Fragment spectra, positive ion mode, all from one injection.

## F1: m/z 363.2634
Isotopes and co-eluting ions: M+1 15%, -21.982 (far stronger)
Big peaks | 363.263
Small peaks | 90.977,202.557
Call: The ion is C19H36N2NaO3+. Another ion of the same compound would help confirm this. RT 0.7 min. Energy setting: 30.

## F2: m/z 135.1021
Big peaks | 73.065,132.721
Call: Likely 2-(2-Ethoxyethoxy)ethanol, CCOCCOCCO (C6H14O3, [M+H]+). This scan alone may not settle the call. RT 0.9 min. Energy setting: 30.
Structure candidates for C6H14O3 [M+H]+, most likely first: 76% 2-(2-Ethoxyethoxy)ethanol, CCOCCOCCO; 24% none of these
Fragment ions: 73.065 C4H9O+ from *CCOCC

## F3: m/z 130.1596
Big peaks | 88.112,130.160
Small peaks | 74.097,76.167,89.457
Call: The ion is C8H20N+. The spectrum may be mixed. RT 1.2 min. Energy setting: 30.
Fragment ions: 88.112 C5H14N+ (C3H6 lost); 130.160 precursor

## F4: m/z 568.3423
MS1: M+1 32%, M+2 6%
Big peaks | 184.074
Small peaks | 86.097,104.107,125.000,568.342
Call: Probably LPC 22:6, C30H50NO7P, as [M+H]+. RT 1.0 min. Energy setting: 30.
Fragment ions: 86.097 C5H12N+; 184.074 C5H15NO4P+; 568.342 precursor

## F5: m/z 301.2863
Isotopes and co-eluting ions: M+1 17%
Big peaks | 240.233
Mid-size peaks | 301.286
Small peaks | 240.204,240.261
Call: Ion formula probably C17H37N2O2+. RT 0.7 min. Energy setting: 30.
Structure candidates for C17H36N2O2 [M+H]+, most likely first: 18% lauramidopropyl dimethylamine oxide, CCCCCCCCCCCC(=O)NCCC[N+](C)(C)[O-]; 82% none of these
Fragment ions: 240.233 C15H30NO+ (C2H7NO lost); 301.286 precursor

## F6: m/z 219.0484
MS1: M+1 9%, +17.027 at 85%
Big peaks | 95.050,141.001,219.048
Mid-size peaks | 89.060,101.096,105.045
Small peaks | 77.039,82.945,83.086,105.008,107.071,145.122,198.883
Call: Likely Diphenylsulfone, O=S(=O)(c1ccccc1)c1ccccc1 (C12H10O2S, [M+H]+). Likely class: Benzene and substituted derivatives. RT 1.0 min. Energy setting: 30.
Structure candidates for C12H10O2S [M+H]+, most likely first: 87% Diphenylsulfone, O=S(=O)(c1ccccc1)c1ccccc1; 13% none of these
Fragment ions: 95.050 C6H7O+; 141.001 C6H5O2S+ from *S(=O)(=O)c1ccccc1; 219.048 precursor

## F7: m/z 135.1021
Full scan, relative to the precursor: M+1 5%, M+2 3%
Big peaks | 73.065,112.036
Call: Ion C6H15O3+, likely [M+H]+ of C6H14O3; structure open. Likely class: Organooxygen compounds. This scan alone may not settle the call. RT 1.2 min. Energy setting: 30.
Structure candidates for C6H14O3 [M+H]+, most likely first: 29% 2-(2-Ethoxyethoxy)ethanol, CCOCCOCCO; 71% none of these
Fragment ions: 73.065 C4H9O+ (C2H6O2 lost)

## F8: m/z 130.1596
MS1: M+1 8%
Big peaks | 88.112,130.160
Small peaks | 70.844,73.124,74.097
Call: The ion is C8H20N+. Likely class: Organonitrogen compounds. RT 0.7 min. Energy setting: 30.
Fragment ions: 88.112 C5H14N+ (C3H6 lost); 130.160 precursor

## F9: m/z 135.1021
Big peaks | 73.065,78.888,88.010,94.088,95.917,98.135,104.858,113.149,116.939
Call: Ion C6H15O3+, likely [M+H]+ of C6H14O3; structure open. Some main peaks are unassigned, so the spectrum may be mixed. RT 0.8 min. Energy setting: 30.

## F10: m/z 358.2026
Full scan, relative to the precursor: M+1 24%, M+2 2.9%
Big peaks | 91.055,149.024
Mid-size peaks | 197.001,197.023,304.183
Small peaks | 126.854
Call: Ion formula probably C21H28NO4+. RT 1.1 min. Energy setting: 30.
Fragment ions: 91.055 C7H7+; 149.024 C8H5O3+

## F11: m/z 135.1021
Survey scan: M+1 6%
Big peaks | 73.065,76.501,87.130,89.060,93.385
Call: Tentatively 2-(2-Ethoxyethoxy)ethanol, CCOCCOCCO or a related isomer (C6H14O3, [M+H]+). Some main peaks are unassigned, so the spectrum may be mixed. RT 0.9 min. Energy setting: 30.

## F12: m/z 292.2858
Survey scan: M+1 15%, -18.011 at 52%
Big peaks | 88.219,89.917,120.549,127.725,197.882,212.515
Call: Ion formula probably C16H38NO3+. This scan alone may not settle the call. Some main peaks are unassigned, so the spectrum may be mixed. RT 1.3 min. Energy setting: 30.

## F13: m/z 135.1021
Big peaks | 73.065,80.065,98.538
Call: The ion is C6H15O3+. This scan alone may not settle the call. RT 1.0 min. Energy setting: 30.

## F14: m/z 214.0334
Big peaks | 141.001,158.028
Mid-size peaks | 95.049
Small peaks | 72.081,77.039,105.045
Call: No annotation. The spectrum may be mixed. RT 1.0 min. Energy setting: 30.

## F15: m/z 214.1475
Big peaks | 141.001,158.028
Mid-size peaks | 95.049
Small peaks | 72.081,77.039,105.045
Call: No annotation. The spectrum may be mixed. RT 1.3 min. Energy setting: 30.

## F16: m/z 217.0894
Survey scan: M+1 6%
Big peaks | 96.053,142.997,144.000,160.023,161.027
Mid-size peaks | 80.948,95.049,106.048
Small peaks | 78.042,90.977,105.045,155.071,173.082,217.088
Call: Mass differences fit C4H8 to 161.027. Fragments with one fitting formula: 95.049 C6H7O+. RT 1.3 min. Energy setting: 30.

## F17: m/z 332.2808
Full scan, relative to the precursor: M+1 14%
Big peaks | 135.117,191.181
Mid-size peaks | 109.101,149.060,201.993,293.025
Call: Ion formula probably C18H38NO4+. RT 0.8 min. Energy setting: 30.

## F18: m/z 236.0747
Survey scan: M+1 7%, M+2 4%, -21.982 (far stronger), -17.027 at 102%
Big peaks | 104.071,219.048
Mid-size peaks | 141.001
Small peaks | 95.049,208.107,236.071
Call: Ion formula probably C12H14NO2S+. This scan alone may not settle the call. RT 0.9 min. Energy setting: 30.
Fragment ions: 95.049 C6H7O+; 141.001 C6H5O2S+ (C6H9N lost); 219.048 C12H11O2S+ (NH3 lost)

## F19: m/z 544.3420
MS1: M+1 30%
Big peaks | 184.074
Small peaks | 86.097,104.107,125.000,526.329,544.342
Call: A weak lead: LPC 20:4, C28H50NO7P, [M+H]+. RT 1.1 min. Energy setting: 30.
Fragment ions: 86.097 C5H12N+; 184.074 C5H15NO4P+; 544.342 precursor

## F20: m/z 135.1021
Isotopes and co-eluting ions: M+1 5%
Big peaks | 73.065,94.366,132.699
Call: The ion is C6H15O3+. This scan alone may not settle the call. Some main peaks are unassigned, so the spectrum may be mixed. RT 0.8 min. Energy setting: 30.

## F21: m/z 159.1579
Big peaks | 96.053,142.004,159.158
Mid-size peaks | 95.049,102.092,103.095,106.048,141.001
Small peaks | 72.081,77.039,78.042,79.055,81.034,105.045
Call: Ion formula probably C9H20NO+. What was isolated is the M+1 isotope of that ion. RT 0.7 min. Energy setting: 30.

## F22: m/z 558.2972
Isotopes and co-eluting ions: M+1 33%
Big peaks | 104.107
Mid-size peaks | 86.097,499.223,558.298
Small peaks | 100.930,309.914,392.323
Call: A weak lead: LPC 18:2, C26H50NO7P, [M+K]+. RT 1.2 min. Energy setting: 30.
Fragment ions: 86.097 C5H12N+; 104.107 C5H14NO+; 499.223 C23H41KO7P+ (C3H9N lost); 558.298 precursor

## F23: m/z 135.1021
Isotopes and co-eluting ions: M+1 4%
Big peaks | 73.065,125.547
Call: Tentatively 2-(2-Ethoxyethoxy)ethanol, CCOCCOCCO (C6H14O3, [M+H]+). Likely class: Organooxygen compounds. This scan alone may not settle the call. RT 1.3 min. Energy setting: 30.
Structure candidates for C6H14O3 [M+H]+, most likely first: 66% 2-(2-Ethoxyethoxy)ethanol, CCOCCOCCO; 34% none of these
Fragment ions: 73.065 C4H9O+ (C2H6O2 lost)

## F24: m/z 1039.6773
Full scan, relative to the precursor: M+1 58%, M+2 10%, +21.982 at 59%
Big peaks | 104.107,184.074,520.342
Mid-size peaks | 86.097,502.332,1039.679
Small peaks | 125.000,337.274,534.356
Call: Ion formula probably C52H101N2O14P2+. Likely class: Glycerophospholipids. RT 1.2 min. Energy setting: 30.
Fragment ions: 86.097 C5H12N+; 104.107 C5H14NO+; 125.000 C2H6O4P+; 184.074 C5H15NO4P+; 1039.679 precursor

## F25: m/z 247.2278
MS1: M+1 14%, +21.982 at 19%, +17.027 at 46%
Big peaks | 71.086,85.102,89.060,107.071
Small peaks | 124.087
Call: Tentatively 2-(2-decoxyethoxy)ethanol, CCCCCCCCCCOCCOCCO or a related isomer (C14H30O3, [M+H]+). Likely class: Organooxygen compounds. RT 1.3 min. Energy setting: 30.
Structure candidates for C14H30O3 [M+H]+, most likely first: 68% 2-(2-decoxyethoxy)ethanol, CCCCCCCCCCOCCOCCO; 32% none of these
Fragment ions: 71.086 C5H11+; 85.102 C6H13+; 107.071 C4H11O3+

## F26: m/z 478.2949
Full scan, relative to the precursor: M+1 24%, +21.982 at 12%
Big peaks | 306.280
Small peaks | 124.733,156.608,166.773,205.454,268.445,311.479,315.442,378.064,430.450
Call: Tentatively GP-NAE 18:2, CCCCCC=CCC=CCCCCCCCC(=O)NCCOP(=O)(O)OCC(O)CO or a related isomer (C23H44NO7P, [M+H]+). Likely class: Glycerophospholipids. RT 0.8 min. Energy setting: 30.
Structure candidates for C23H44NO7P [M+H]+, most likely first: 40% GP-NAE 18:2, CCCCCC=CCC=CCCCCCCCC(=O)NCCOP(=O)(O)OCC(O)CO; 60% none of these
Fragment ions: 306.280 C20H36NO+

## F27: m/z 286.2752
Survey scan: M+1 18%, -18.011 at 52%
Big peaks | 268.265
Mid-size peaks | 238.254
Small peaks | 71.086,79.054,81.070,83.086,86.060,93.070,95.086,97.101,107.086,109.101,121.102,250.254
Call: Ion C17H36NO2+, likely [M+H]+ of C17H35NO2; structure open. Likely class: Organooxygen compounds. RT 1.1 min. Energy setting: 30.
Fragment ions: 95.086 C7H11+; 238.254 C16H32N+ (CH4O2 lost); 250.254 C17H32N+ (2 H2O lost); 268.265 C17H34NO+ (H2O lost)

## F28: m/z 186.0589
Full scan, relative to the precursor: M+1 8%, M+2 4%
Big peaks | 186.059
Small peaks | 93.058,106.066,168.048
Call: Ion formula probably C8H12NO2S+. The call may need more than this one scan. RT 0.9 min. Energy setting: 30.
Fragment ions: 93.058 C6H7N+•; 106.066 C7H8N+ (CH4O2S lost); 168.048 C8H10NOS+ (H2O lost); 186.059 precursor

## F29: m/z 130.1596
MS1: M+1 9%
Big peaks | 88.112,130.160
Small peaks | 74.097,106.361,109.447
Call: The ion is C8H20N+. RT 1.0 min. Energy setting: 30.
Fragment ions: 74.097 C4H12N+ (C4H8 lost); 88.112 C5H14N+ (C3H6 lost); 130.160 precursor

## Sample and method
Species: Homo sapiens
MS platform: Thermo Q Exactive Plus Orbitrap
Material: jejunum lumen supernatant
Time: time point 11
Method: CSH, positive mode
Sample: factor: Time point 11
Title: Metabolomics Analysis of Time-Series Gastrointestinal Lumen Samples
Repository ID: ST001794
